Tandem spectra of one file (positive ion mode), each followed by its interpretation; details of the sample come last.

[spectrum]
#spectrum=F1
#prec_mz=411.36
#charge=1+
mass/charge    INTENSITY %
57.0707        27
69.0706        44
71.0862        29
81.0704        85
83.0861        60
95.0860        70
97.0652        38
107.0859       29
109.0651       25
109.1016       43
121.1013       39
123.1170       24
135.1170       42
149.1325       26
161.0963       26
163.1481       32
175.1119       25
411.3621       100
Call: Low-mass fragments fit 163.1481 C12H19+, 149.1325 C11H17+, 135.1170 C10H15+, 123.1170 C9H15+, 121.1013 C9H13+, 109.1016 C8H13+, 109.0651 C7H9O+, 107.0859 C8H11+, 97.0652 C6H9O+, 95.0860 C7H11+, 83.0861 C6H11+, 81.0704 C6H9+, 71.0862 C5H11+, 69.0706 C5H9+. RT = 581 s

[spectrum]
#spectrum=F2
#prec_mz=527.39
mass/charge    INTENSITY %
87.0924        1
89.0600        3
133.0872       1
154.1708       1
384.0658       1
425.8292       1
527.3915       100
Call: Low-mass fragments fit 89.0600 C4H9O2+, 87.0924 C4H11N2+. Often a marker: 89.0600 (polyethylene glycol unit); isomers are possible. RT = 636 s

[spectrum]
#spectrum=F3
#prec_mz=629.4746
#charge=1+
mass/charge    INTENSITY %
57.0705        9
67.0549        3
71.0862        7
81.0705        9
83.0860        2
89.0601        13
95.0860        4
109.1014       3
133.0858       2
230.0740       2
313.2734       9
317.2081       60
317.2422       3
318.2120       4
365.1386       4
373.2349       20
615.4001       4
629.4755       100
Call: Low-mass fragments fit 95.0860 C7H11+, 89.0601 C4H9O2+, 81.0705 C6H9+, 71.0862 C5H11+, 57.0705 C4H9+. Often a marker: 89.0601 (polyethylene glycol unit); isomers are possible. RT = 553 s

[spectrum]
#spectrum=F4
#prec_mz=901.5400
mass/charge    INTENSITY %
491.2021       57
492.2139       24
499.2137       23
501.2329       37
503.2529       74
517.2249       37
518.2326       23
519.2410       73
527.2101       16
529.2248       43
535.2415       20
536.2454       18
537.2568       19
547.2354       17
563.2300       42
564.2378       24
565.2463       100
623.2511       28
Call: Not annotated. RT = 560 s

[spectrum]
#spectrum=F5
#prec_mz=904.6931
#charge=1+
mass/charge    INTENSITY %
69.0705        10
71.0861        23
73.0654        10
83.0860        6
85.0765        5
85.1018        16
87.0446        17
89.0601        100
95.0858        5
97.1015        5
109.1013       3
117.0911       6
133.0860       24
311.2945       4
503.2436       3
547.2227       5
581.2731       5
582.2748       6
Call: Low-mass fragments fit 133.0860 C6H13O3+, 117.0911 C6H13O2+, 97.1015 C7H13+, 89.0601 C4H9O2+, 87.0446 C4H7O2+, 85.1018 C6H13+, 83.0860 C6H11+, 73.0654 C4H9O+, 71.0861 C5H11+, 69.0705 C5H9+. Often a marker: 133.0860 (polyethylene glycol unit), 89.0601 (polyethylene glycol unit); isomers are possible. RT = 541 s

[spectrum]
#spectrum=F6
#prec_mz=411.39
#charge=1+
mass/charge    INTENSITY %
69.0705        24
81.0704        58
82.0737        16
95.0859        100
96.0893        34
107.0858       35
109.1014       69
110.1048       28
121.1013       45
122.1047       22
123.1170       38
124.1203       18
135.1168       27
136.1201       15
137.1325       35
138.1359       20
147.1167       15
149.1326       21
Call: Best ion formula, uncertain: C30H49+. What was isolated is the M+2 isotope of that ion. RT = 575 s

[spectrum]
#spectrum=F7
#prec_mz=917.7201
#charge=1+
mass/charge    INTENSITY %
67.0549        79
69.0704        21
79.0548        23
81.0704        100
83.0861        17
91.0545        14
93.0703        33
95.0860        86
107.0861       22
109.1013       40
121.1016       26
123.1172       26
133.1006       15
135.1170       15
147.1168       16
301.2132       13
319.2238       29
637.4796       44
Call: Low-mass fragments fit 147.1168 C11H15+, 135.1170 C10H15+, 123.1172 C9H15+, 121.1016 C9H13+, 109.1013 C8H13+, 107.0861 C8H11+, 95.0860 C7H11+, 93.0703 C7H9+, 91.0545 C7H7+, 83.0861 C6H11+, 81.0704 C6H9+, 79.0548 C6H7+, 69.0704 C5H9+, 67.0549 C5H7+. RT = 643 s

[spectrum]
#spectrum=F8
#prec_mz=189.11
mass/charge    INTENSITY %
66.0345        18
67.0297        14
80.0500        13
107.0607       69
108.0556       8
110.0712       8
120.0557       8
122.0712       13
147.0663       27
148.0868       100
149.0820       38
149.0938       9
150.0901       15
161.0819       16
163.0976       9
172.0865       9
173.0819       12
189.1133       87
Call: Low-mass fragments fit 122.0712 C6H8N3+, 110.0712 C5H8N3+, 108.0556 C5H6N3+, 107.0607 C6H7N2+, 80.0500 C5H6N+, 67.0297 C3H3N2+, 66.0345 C4H4N+. RT = 635 s

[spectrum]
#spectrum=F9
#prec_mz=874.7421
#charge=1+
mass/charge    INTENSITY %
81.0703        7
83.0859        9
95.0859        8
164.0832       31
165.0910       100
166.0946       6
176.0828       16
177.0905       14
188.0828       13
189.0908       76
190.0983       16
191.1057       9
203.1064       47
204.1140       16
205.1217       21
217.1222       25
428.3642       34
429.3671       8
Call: Low-mass fragments fit 95.0859 C7H11+, 83.0859 C6H11+, 81.0703 C6H9+. RT = 653 s

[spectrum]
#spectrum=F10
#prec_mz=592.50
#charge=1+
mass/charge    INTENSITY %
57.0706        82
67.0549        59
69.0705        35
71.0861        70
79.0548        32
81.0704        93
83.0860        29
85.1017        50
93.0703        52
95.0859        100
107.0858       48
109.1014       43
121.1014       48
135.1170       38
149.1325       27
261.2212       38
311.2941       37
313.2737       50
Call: Low-mass fragments fit 149.1325 C11H17+, 135.1170 C10H15+, 121.1014 C9H13+, 109.1014 C8H13+, 107.0858 C8H11+, 95.0859 C7H11+, 93.0703 C7H9+, 85.1017 C6H13+, 83.0860 C6H11+, 81.0704 C6H9+, 79.0548 C6H7+, 71.0861 C5H11+, 69.0705 C5H9+, 67.0549 C5H7+, 57.0706 C4H9+. RT = 547 s

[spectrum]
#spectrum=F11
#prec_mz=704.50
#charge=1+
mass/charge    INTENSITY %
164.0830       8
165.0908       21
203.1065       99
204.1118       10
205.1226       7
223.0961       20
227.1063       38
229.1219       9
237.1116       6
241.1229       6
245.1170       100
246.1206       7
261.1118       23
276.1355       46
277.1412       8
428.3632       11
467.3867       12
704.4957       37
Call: Unknown. RT = 643 s

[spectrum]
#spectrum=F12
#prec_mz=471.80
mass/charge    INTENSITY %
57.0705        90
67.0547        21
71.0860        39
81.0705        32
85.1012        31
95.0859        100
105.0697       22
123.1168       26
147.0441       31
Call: Low-mass fragments fit 123.1168 C9H15+, 105.0697 C8H9+, 95.0859 C7H11+, 85.1012 C6H13+, 81.0705 C6H9+, 71.0860 C5H11+, 67.0547 C5H7+, 57.0705 C4H9+. RT = 610 s

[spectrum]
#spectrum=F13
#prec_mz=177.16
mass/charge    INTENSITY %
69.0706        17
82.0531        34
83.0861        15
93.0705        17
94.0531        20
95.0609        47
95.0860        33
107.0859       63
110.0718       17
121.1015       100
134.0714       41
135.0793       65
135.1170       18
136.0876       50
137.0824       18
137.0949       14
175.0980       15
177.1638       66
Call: Low-mass fragments fit 83.0861 C6H11+. RT = 567 s

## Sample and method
Sample origin: Euphorbiaceae
Instrument: Q-Exactive Plus
Preparation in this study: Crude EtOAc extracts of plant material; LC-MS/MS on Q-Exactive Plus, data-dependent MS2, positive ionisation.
Sample: material: plant crude extract; setting: New Caledonia; extract: ethyl acetate; method: Q-Exactive Plus, ddMS2, positive mode
Title: New Caledonian Euphorbiaceae part2
